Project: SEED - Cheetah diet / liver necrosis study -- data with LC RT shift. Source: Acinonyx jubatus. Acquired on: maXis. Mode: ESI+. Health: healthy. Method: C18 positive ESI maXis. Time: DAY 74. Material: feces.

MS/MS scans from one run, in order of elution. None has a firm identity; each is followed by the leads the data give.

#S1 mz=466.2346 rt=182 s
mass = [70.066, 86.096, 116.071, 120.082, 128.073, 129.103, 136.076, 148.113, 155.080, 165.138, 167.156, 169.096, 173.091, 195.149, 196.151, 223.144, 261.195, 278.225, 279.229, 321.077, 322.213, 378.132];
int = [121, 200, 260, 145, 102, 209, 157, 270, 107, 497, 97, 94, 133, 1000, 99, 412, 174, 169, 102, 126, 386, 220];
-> C26H32N3O5+; most likely C26H31N3O5 as [M+H]+. No structure assigned. A better scan would help confirm this.
Chance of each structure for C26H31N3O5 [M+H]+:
- COc1cc2ccc1Oc1cc(ccc1O)C=CC(=O)NCCCCNCCCNC(=O)C=C2 0.15
- COc1cc2ccc1C=CC(=O)NCCCCNCCCNC(=O)C=Cc1ccc(O)c(c1)O2 0.13
- none of these 0.72
Fragment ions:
- 321.077: C19H13O5+
- 261.195: C16H25N2O+
- 223.144: C12H19N2O2+
- 195.149: C11H19N2O+
- 165.138: C10H17N2+
- 136.076: C8H10NO+
- 129.103: C6H13N2O+
- 120.082: C8H10N+
- 116.071: C5H10NO2+
- 86.096: C5H12N+
- 70.066: C4H8N+

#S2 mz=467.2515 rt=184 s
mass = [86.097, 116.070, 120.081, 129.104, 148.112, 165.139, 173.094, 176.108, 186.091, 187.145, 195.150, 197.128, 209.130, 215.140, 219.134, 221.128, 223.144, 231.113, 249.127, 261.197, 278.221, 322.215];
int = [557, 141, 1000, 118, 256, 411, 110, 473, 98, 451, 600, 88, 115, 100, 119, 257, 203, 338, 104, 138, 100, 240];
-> C22H35N4O7+; most likely C22H34N4O7 as [M+H]+. No structure assigned.
Chance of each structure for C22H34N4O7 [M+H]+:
- CC(C)CC(NC(=O)C(NC(=O)C(N)Cc1ccccc1)C(C)O)C(=O)NC(CO)C(=O)O (in silico) 0.11
- CCC(C)C(NC(=O)C(NC(=O)C(N)Cc1ccccc1)C(C)O)C(=O)NC(CO)C(=O)O (in silico) 0.04
- none of these 0.85
Fragment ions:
- 261.197: C16H25N2O+
- 231.113: C13H15N2O2+
- 223.144: C12H19N2O2+
- 219.134: C9H19N2O4+
- 215.140: C10H19N2O3+
- 209.130: C11H17N2O2+
- 197.128: C10H17N2O2+
- 195.150: C11H19N2O+
- 187.145: C9H19N2O2+
- 186.091: C12H12NO+
- 176.108: C11H14NO+
- 173.094: C10H11N3+•
- 165.139: C10H17N2+
- 148.112: C10H14N+
- 120.081: C8H10N+
- 116.070: C5H10NO2+
- 86.097: C5H12N+

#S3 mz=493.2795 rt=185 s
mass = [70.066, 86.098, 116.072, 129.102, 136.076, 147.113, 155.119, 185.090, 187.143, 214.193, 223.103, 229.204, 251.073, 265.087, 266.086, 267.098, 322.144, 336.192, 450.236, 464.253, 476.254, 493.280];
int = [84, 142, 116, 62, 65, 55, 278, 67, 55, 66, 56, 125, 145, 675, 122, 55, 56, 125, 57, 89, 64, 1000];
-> C28H37N4O4+; most likely C28H36N4O4 as [M+H]+. No structure assigned. A better scan would help confirm this.
Chance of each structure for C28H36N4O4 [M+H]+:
- O=C1C2c3cc(ccc3OC2c2ccc(O)cc2)C2CC(O)=NCCCN1CCCCNCCCN2 0.27
- O=C1CC2NCCCCNCCCN(CCCN1)C(=O)C1c3cc2ccc3OC1c1ccc(O)cc1 0.06
- O=C1CC2NCCCNCCCCN(CCCN1)C(=O)C=Cc1ccc(O)c(c1)Oc1ccc2cc1 0.06
- O=C1CC2NCCCNCCCCN(CCCN1)C(=O)C1c3c(cccc32)OC1c1ccc(O)cc1 0.05
- none of these 0.56
Fragment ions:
- 493.280: precursor
- 476.254: C28H34N3O4+
- 336.192: C17H26N3O4+
- 322.144: C20H20NO3+
- 265.087: C17H13O3+
- 155.119: C8H15N2O+
- 147.113: C6H15N2O2+
- 136.076: C8H10NO+
- 129.102: C6H13N2O+
- 116.072: C5H10NO2+
- 70.066: C4H8N+
